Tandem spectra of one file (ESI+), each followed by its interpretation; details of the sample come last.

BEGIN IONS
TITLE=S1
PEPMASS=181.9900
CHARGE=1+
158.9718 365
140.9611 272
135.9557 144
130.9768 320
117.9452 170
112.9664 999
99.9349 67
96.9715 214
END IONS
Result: Reads as inorganic or metal-containing ion. tR 218 s.

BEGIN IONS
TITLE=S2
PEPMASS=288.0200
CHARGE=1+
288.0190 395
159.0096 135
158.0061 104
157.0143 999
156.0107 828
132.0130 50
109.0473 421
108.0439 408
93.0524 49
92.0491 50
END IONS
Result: [M+H]+ of C10H10ClN3O3S; a weak lead is Cc1onc(NS(=O)(=O)c2ccc(N)cc2)c1Cl or something close to it. tR 218 s.
Candidates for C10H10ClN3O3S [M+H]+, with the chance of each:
  0.42 Cc1onc(NS(=O)(=O)c2ccc(N)cc2)c1Cl
  0.58 none of these
Peak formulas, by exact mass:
  92.0491 C6H6N+
  108.0439 C6H6NO+
  156.0107 C6H6NO2S+
  159.0096 C6H7O3S+
  288.0190 C10H11ClN3O3S+ precursor

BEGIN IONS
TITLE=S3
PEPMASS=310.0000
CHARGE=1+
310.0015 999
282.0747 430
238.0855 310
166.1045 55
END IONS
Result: Composition C10H10ClN3NaO3S+; not identified further. Another ion of the same compound would help confirm this. tR 219 s.

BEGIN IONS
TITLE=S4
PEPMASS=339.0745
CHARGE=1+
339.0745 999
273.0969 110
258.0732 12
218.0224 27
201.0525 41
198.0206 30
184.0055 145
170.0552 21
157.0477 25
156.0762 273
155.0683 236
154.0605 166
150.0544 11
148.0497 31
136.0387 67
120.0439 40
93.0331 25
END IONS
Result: [M+H]+ of C13H14N4O5S; a weak lead is COc1cc(NS(=O)(=O)c2ccc(NC=O)cc2)nc(OC)n1 or something close to it. Likely class: Benzene and substituted derivatives. tR 246 s.
Candidates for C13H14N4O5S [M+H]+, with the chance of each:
  0.31 COc1cc(NS(=O)(=O)c2ccc(NC=O)cc2)nc(OC)n1
  0.06 COc1cc(OC)nc(NS(=O)(=O)c2ccc(NC=O)cc2)n1 (in silico)
  0.63 none of these
Peak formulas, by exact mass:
  93.0331 C6H5O+
  120.0439 C7H6NO+
  136.0387 C7H6NO2+
  148.0497 C7H6N3O+
  150.0544 C8H8NO2+
  154.0605 C6H8N3O2+
  155.0683 C6H9N3O2+•
  156.0762 C6H10N3O2+
  170.0552 C6H8N3O3+
  184.0055 C7H6NO3S+
  198.0206 C8H8NO3S+
  218.0224 C6H8N3O4S+
  273.0969 C13H13N4O3+
  339.0745 C13H15N4O5S+ precursor

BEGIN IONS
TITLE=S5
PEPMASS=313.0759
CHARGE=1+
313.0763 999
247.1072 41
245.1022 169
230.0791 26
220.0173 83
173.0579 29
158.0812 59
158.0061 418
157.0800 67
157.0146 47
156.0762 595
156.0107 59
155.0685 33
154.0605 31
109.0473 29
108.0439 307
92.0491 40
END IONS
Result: [M+H]+ of C12H14N4O4S; a weak lead is Sulfadimethoxine, COc1cc(NS(=O)(=O)c2ccc(N)cc2)nc(OC)n1 or something close to it. The selected precursor is its M+2 isotope peak. tR 257 s.

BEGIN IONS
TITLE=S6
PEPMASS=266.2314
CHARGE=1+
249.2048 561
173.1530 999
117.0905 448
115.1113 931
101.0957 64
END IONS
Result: [M+NH4]+ of C13H28O4, probably Tri(propylene glycol) butyl ether, CCCCOCC(C)OCC(C)OCC(C)O. Likely class: Organooxygen compounds. tR 311 s.
Candidates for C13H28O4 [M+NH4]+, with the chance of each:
  0.71 Tri(propylene glycol) butyl ether, CCCCOCC(C)OCC(C)OCC(C)O
  0.08 3-[3-(3-butoxypropoxy)propoxy]propan-1-ol, CCCCOCCCOCCCOCCCO
  0.21 none of these
Peak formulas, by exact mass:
  101.0957 C6H13O+
  115.1113 C7H15O+ from *C(C)COCCCC
  117.0905 C6H13O2+ from *CC(C)OCC(C)O
  173.1530 C10H21O2+ from *C(C)COC(C)COCCCC
  249.2048 C13H29O4+

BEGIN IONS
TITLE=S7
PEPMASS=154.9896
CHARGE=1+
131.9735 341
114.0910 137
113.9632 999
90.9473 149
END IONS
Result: Reads as inorganic or metal-containing ion. tR 322 s.

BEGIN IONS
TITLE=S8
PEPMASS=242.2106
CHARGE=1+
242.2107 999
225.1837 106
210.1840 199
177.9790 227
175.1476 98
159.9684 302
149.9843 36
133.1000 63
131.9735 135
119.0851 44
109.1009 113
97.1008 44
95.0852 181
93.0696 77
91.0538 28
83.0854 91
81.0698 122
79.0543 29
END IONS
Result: Ion C14H28NO2+, likely [M+H]+ of C14H27NO2; structure open. tR 331 s.
Candidates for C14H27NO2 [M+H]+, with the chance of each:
  0.44 methyl (Z)-13-aminotridec-8-enoate, COC(=O)CCCCCCC=CCCCCN
  0.05 methyl 2-[1-(aminomethyl)-4-tert-butylcyclohexyl]acetate, COC(=O)CC1(CN)CCC(C(C)(C)C)CC1
  0.51 none of these
Peak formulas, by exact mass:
  79.0543 C6H7+
  81.0698 C6H9+
  83.0854 C6H11+
  91.0538 C7H7+
  93.0696 C7H9+
  95.0852 C7H11+
  97.1008 C7H13+
  109.1009 C8H13+
  119.0851 C9H11+
  133.1000 C10H13+
  175.1476 C13H19+
  210.1840 C13H24NO+
  225.1837 C14H25O2+
  242.2107 C14H28NO2+ precursor

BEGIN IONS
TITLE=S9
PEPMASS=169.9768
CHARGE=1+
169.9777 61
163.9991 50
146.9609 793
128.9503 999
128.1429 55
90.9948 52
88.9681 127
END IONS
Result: Reads as inorganic or metal-containing ion. tR 333 s.

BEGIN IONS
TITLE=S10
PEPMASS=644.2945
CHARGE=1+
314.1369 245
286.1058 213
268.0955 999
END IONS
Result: Tentatively Coumarin 314, CCOC(=O)c1cc2cc3c4c(c2oc1=O)CCCN4CCC3 (C18H19NO4, [2M+NH4]+). Another ion of the same compound would help confirm this. tR 337 s.
Peak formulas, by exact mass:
  268.0955 C16H14NO3+
  286.1058 C16H16NO4+
  314.1369 C18H20NO4+

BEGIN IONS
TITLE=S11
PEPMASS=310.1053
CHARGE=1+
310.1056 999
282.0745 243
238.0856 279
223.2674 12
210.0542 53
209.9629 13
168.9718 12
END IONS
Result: Best ion formula, uncertain: C18H16NO4+. tR 339 s.
Peak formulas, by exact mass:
  210.0542 C13H8NO2+
  238.0856 C15H12NO2+
  282.0745 C16H12NO4+
  310.1056 C18H16NO4+ precursor

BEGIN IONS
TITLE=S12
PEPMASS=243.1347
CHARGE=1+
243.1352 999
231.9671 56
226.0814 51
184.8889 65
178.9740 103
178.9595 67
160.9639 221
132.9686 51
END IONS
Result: Composition C14H20NaO2+; not identified further. Another ion of the same compound would help confirm this. tR 351 s.

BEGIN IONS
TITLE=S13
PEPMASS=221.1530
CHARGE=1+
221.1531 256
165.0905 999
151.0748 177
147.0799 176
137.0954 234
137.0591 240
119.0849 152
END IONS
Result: [M+H]+ of C14H20O2; a weak lead is 2,6-Di-tert-butyl-1,4-benzoquinone, CC(C)(C)C1=CC(=O)C=C(C(C)(C)C)C1=O or something close to it. tR 352 s.
Candidates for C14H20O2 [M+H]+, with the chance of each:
  0.32 2,6-Di-tert-butyl-1,4-benzoquinone, CC(C)(C)C1=CC(=O)C=C(C(C)(C)C)C1=O
  0.07 CC(C)(C)C1=CC(=O)C(C(C)(C)C)=CC1=O
  0.06 2,2,5,7,8-Pentamethyl-6-chromanol, Cc1c(C)c2c(c(C)c1O)CCC(C)(C)O2
  0.04 2,6-di(butan-2-yl)cyclohexa-2,5-diene-1,4-dione, CCC(C)C1=CC(=O)C=C(C(C)CC)C1=O
  0.51 none of these
Peak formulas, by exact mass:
  119.0849 C9H11+
  137.0591 C8H9O2+
  137.0954 C9H13O+
  147.0799 C10H11O+
  151.0748 C9H11O2+
  165.0905 C10H13O2+
  221.1531 C14H21O2+ precursor

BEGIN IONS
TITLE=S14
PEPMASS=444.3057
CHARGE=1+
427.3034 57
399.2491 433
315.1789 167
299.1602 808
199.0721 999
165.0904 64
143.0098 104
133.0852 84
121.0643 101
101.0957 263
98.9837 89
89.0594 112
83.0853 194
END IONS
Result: Ion C20H47NO7P+, likely [M+NH4]+ of C20H43O7P; structure open. tR 357 s.
Candidates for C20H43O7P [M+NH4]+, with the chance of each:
  0.10 CCCCCCOCCOP(=O)(OCCOCCCC)OCCOCCCC (in silico)
  0.90 none of these
Peak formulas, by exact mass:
  83.0853 C6H11+
  89.0594 C4H9O2+
  98.9837 H4O4P+
  101.0957 C6H13O+
  121.0643 C8H9O+
  133.0852 C6H13O3+
  143.0098 C2H8O5P+
  165.0904 C10H13O2+
  199.0721 C6H16O5P+
  299.1602 C12H28O6P+
  399.2491 C18H40O7P+

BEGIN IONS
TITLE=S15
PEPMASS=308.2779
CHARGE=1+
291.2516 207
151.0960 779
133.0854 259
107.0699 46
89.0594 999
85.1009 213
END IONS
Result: [M+NH4]+ of C16H34O4; a weak lead is 2-[2-(2-decoxyethoxy)ethoxy]ethanol, CCCCCCCCCCOCCOCCOCCO or something close to it. Likely class: Organooxygen compounds. tR 358 s.
Candidates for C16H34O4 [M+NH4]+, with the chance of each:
  0.34 2-[2-(2-decoxyethoxy)ethoxy]ethanol, CCCCCCCCCCOCCOCCOCCO
  0.11 2-[2-[2-(8-methylnonoxy)ethoxy]ethoxy]ethanol, CC(C)CCCCCCCOCCOCCOCCO
  0.55 none of these
Peak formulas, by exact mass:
  85.1009 C6H13+
  107.0699 C4H11O3+
  151.0960 C6H15O4+
  291.2516 C16H35O4+

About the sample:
Mass spectrometer: Q Exactive
Preparation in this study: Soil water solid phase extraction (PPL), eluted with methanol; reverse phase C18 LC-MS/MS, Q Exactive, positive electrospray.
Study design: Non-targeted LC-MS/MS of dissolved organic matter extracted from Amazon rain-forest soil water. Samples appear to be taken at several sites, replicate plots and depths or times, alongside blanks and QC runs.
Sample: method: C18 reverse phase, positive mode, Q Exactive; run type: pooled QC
Project: Soil DOM
